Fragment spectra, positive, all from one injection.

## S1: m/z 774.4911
86.096(125) = C5H12N+; 125.000(54) = C2H6O4P+
184.073(1000)
Best ion formula, uncertain: C40H73NO11P+. This ion alone may not settle the call. Collision energy 27.5.

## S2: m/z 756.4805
60.081(30); 86.096(140) = C5H12N+
125.000(58) = C2H6O4P+; 184.073(1000)
Likely the lipid PS 34:4 (C40H70NO10P, [M+H]+). Collision energy 27.5.

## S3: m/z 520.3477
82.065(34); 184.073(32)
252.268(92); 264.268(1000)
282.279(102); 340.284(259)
Mass differences fit C6H12O6 to 340.284. Ranked ion formulas (unconfirmed): C26H50NO9+ (score 0.77, explains 91%). Under C26H50NO9+: peaks explained: 340.284 C20H38NO3+, 282.279 C18H36NO+, 264.268 C18H34N+, 252.268 C17H34N+. Collision energy 27.5.

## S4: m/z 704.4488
60.081(33); 86.096(131) = C5H12N+
91.054(49) = C7H7+; 125.000(51) = C2H6O4P+
184.073(1000); 185.077(61)
519.404(34)
Tentatively the lipid PC 28:3;O2 (C36H66NO10P, [M+H]+). Collision energy 27.5.

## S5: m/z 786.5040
57.070(95) = C4H9+; 67.054(92) = C5H7+
71.085(108) = C5H11+; 79.054(66) = C6H7+
81.070(73) = C6H9+; 83.086(38)
85.028(43) = C4H5O2+; 85.101(43) = C6H13+
86.096(76) = C5H12N+; 91.054(52) = C7H7+
93.070(48) = C7H9+; 95.085(109) = C7H11+
97.101(31); 105.070(39)
109.101(47) = C8H13+; 119.085(56) = C9H11+
120.966(1000); 131.085(36)
145.998(33); 164.008(639) = C2H8NNaO4P+
184.073(546); 185.076(36)
313.274(60) = C19H37O3+; 397.293(160) = C23H41O5+
437.326(97) = C26H45O5+; 519.476(32)
645.482(94)
Best ion formula, uncertain: C43H74NNaO8P+. Collision energy 27.5.

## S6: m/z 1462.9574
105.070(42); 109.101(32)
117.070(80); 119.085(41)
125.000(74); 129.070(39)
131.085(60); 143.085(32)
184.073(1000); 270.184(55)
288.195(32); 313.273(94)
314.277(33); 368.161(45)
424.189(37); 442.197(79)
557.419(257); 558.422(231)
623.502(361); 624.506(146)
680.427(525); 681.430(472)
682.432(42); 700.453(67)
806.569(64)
Fragments with one fitting formula: 131.085 C10H11+, 117.070 C9H9+. Collision energy 27.5.

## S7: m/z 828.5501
67.054(36); 71.073(73)
81.070(34); 86.096(621) = C5H12N+
91.054(51) = C7H7+; 124.999(48)
146.982(585) = C2H5NaO4P+; 184.073(1000)
185.076(40); 645.485(103)
Best ion formula, uncertain: C46H80NNaO8P+. Class: Glycerophospholipids. Collision energy 27.5.

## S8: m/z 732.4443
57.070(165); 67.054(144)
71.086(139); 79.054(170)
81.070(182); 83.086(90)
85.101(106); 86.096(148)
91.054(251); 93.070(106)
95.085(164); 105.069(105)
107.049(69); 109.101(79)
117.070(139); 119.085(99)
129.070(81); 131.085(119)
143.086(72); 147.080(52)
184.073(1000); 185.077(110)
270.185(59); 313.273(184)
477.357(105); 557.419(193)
Fragments with one fitting formula: 131.085 C10H11+, 129.070 C10H9+, 119.085 C9H11+, 117.070 C9H9+, 109.101 C8H13+, 107.049 C7H7O+, 105.069 C8H9+, 95.085 C7H11+, 93.070 C7H9+, 91.054 C7H7+, 86.096 C5H12N+, 85.101 C6H13+, 83.086 C6H11+, 81.070 C6H9+, 79.054 C6H7+, 71.086 C5H11+, 67.054 C5H7+, 57.070 C4H9+. Often a marker: 91.054 (benzyl or tropylium); isomers are possible. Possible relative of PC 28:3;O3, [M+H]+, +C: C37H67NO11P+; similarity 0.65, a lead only. Collision energy 27.5.

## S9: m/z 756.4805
86.096(135) = C5H12N+; 125.000(53) = C2H6O4P+
184.073(1000)
Likely the lipid PS 34:4 (C40H70NO10P, [M+H]+). Collision energy 27.5.

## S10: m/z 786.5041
57.070(61) = C4H9+; 67.054(60) = C5H7+
69.070(42) = C5H9+; 71.085(52) = C5H11+
79.054(68) = C6H7+; 81.070(85) = C6H9+
86.096(153) = C5H12N+; 91.054(70) = C7H7+
93.070(45) = C7H9+; 95.085(88) = C7H11+
105.069(41) = C8H9+; 109.101(44) = C8H13+
119.085(33); 120.966(1000)
124.999(43); 131.085(33)
145.998(62) = C2H6NNaO3P+; 164.008(606) = C2H8NNaO4P+
184.073(878); 185.077(151)
186.078(141); 313.274(34)
397.296(53); 437.326(45) = C26H45O5+
477.355(31); 645.483(86)
Best ion formula, uncertain: C43H74NNaO8P+. Collision energy 27.5.

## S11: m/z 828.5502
60.081(35); 67.054(35)
68.962(36); 71.073(66)
86.096(474) = C5H12N+; 91.054(33)
95.085(32); 125.000(53)
146.982(397) = C2H5NaO4P+; 184.073(1000)
230.078(36); 645.484(83)
Best ion formula, uncertain: C46H80NNaO8P+. Class: Glycerophospholipids. Collision energy 27.5.

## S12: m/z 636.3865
86.096(141) = C5H12N+; 125.000(57) = C2H6O4P+
184.073(1000); 185.077(193)
186.077(113)
Best ion formula, uncertain: C31H59NO10P+. Collision energy 27.5.

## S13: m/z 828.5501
67.054(31); 71.073(64)
81.070(43) = C6H9+; 86.096(441) = C5H12N+
93.070(31); 95.085(31)
125.000(51); 146.982(438) = C2H5NaO4P+
184.073(1000); 645.482(100) = C34H71NaO7P+
Best ion formula, uncertain: C46H80NNaO8P+. Class: Glycerophospholipids. Collision energy 27.5.

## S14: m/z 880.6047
86.096(123) = C5H12N+; 125.000(56) = C2H6O4P+
184.073(1000)
Tentatively PC(MonoMe(9,5)/DiMe(11,5)), CCCCCc1cc(C)c(CCCCCCCCC(=O)OCC(COP(=O)(O)OCC[N+](C)(C)C)OC(=O)CCCCCCCCCCc2oc(CCCCC)c(C)c2C)o1 or a related isomer (C49H87NO10P, [M]+). Class: Glycerophospholipids. Collision energy 27.5.

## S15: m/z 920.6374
86.096(132) = C5H12N+; 125.000(65) = C2H6O4P+
184.073(1000)
Tentatively CCCCCC=CCC=CCC1OC1CC=CCCCC(=O)OC(COC(=O)CCCCCCCCCCCCc1oc(CCCCC)c(C)c1C)COP(=O)([O-])OCC[N+](C)(C)C or a related isomer (C52H90NO10P, [M+H]+). Class: Glycerophospholipids. Collision energy 27.5.

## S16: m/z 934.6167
86.096(129) = C5H12N+; 125.000(52) = C2H6O4P+
184.073(1000)
Best ion formula, uncertain: C52H89NO11P+. Class: Glycerophospholipids. Collision energy 27.5.

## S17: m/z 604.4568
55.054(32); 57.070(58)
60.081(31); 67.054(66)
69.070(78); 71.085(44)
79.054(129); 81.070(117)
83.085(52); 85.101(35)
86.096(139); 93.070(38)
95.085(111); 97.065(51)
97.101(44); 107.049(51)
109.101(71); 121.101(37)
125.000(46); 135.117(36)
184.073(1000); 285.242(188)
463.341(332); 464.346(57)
Fragments with one fitting formula: 109.101 C8H13+, 107.049 C7H7O+, 97.065 C6H9O+, 95.085 C7H11+, 86.096 C5H12N+, 83.085 C6H11+, 81.070 C6H9+, 79.054 C6H7+, 69.070 C5H9+, 67.054 C5H7+, 57.070 C4H9+. Collision energy 27.5.

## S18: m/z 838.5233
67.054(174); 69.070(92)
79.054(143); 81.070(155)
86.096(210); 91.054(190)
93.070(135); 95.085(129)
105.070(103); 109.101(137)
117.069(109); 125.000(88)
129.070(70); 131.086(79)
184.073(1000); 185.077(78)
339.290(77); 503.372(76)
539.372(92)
Fragments with one fitting formula: 131.086 C10H11+, 129.070 C10H9+, 117.069 C9H9+, 109.101 C8H13+, 105.070 C8H9+, 95.085 C7H11+, 93.070 C7H9+, 91.054 C7H7+, 86.096 C5H12N+, 81.070 C6H9+, 79.054 C6H7+, 69.070 C5H9+, 67.054 C5H7+. Often a marker: 91.054 (benzyl or tropylium); isomers are possible. Collision energy 27.5.

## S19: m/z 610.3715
58.065(58) = C3H8N+; 59.073(70)
86.096(124) = C5H12N+; 125.000(41) = C2H6O4P+
184.073(1000); 185.077(40)
222.089(111) = C8H17NO4P+; 425.325(56) = C25H45O5+
C29H57NO10P+; most likely C29H56NO10P as [M+H]+. No structure assigned. Collision energy 27.5.
